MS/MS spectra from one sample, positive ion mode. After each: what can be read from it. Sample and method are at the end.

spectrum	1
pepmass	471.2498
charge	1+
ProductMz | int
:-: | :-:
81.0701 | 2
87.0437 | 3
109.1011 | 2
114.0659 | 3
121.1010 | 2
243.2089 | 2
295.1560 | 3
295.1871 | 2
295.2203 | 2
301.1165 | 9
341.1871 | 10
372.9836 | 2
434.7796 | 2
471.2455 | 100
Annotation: By mass alone: 121.1010 C9H13+, 114.0659 C4H8N3O+, 109.1011 C8H13+, 87.0437 C4H7O2+, 81.0701 C6H9+. tR 4.8 min.

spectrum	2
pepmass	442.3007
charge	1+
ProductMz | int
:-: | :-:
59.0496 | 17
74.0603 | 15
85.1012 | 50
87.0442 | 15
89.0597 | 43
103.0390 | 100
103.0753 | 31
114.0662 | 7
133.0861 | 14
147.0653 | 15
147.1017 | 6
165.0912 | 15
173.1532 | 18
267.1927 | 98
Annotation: By mass alone: 147.1017 C7H15O3+, 133.0861 C6H13O3+, 114.0662 C4H8N3O+, 103.0753 C5H11O2+, 103.0390 C4H7O3+, 89.0597 C4H9O2+, 87.0442 C4H7O2+, 85.1012 C6H13+, 74.0603 C3H8NO+, 59.0496 C3H7O+. tR 4.7 min.

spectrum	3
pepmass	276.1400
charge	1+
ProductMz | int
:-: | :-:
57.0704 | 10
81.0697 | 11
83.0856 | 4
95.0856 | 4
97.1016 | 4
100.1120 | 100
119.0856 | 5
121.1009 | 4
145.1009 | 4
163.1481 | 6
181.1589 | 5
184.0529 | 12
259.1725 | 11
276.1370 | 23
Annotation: By mass alone: 163.1481 C12H19+, 119.0856 C9H11+, 100.1120 C6H14N+, 81.0697 C6H9+, 57.0704 C4H9+. Formula candidates: C16H22NOS+ (score 0.10, explains 84%). tR 4.8 min.

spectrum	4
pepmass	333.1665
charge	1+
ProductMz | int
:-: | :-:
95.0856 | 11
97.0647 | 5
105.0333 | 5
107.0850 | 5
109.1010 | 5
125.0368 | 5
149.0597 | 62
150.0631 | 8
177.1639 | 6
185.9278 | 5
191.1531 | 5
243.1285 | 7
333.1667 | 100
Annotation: Tentative composition C17H26NaO5+. This ion alone may not settle the call. (p = 0.89). tR 5.1 min.
Annotated peaks: 333.1667 C17H26NaO5+ precursor | 177.1639 C13H21+ | 149.0597 C9H9O2+ | 109.1010 C8H13+ | 107.0850 C8H11+ | 105.0333 C7H5O+ | 97.0647 C6H9O+ | 95.0856 C7H11+

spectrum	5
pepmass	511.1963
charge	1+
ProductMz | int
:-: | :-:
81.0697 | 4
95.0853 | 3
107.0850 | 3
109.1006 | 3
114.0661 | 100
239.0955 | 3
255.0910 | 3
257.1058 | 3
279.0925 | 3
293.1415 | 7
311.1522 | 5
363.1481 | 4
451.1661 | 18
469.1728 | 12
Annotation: By mass alone: 114.0661 C4H8N3O+. Formula candidates: C21H31N6O7S+ (score 0.09, explains 91%). tR 4.9 min.

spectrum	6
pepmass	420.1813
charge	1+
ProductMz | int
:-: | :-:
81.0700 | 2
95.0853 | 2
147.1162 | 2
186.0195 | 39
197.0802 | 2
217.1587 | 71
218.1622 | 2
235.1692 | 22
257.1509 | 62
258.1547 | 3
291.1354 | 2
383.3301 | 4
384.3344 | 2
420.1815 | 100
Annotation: C20H31NNaO5S+; most likely C20H31NO5S as [M+Na]+. No structure assigned. (p = 0.74). tR 4.9 min.
Annotated peaks: 420.1815 C20H31NNaO5S+ precursor | 257.1509 C15H22NaO2+ | 235.1692 C15H23O2+ | 217.1587 C15H21O+

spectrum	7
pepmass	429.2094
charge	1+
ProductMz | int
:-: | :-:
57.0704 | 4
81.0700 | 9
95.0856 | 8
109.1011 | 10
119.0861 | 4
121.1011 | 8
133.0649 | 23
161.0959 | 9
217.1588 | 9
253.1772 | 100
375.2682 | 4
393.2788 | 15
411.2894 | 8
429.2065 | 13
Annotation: C19H34NaO9+; most likely C19H34O9 as [M+Na]+. No structure assigned. This ion alone may not settle the call. (p = 0.87). tR 4.8 min.
Annotated peaks: 429.2065 C19H34NaO9+ precursor | 253.1772 C13H26NaO3+ | 217.1588 C15H21O+ | 161.0959 C11H13O+ | 133.0649 C9H9O+ | 121.1011 C9H13+ | 109.1011 C8H13+ | 95.0856 C7H11+ | 81.0700 C6H9+

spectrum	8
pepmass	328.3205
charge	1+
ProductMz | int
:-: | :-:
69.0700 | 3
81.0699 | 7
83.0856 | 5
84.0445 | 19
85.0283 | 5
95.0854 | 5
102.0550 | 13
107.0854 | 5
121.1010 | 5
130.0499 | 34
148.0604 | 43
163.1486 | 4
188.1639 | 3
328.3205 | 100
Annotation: By mass alone: 121.1010 C9H13+, 107.0854 C8H11+, 102.0550 C4H8NO2+, 95.0854 C7H11+, 85.0283 C4H5O2+, 84.0445 C4H6NO+, 83.0856 C6H11+, 81.0699 C6H9+, 69.0700 C5H9+. tR 5.1 min.

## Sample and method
Source: Homo sapiens
Instrument: Q Exactive
Preparation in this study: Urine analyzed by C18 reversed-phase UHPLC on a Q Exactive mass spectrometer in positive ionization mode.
Sample: clinical group: healthy; method: C18 RP-UHPLC positive mode, Q Exactive; material: urine
Title: SEED Grants - - Urine
Repository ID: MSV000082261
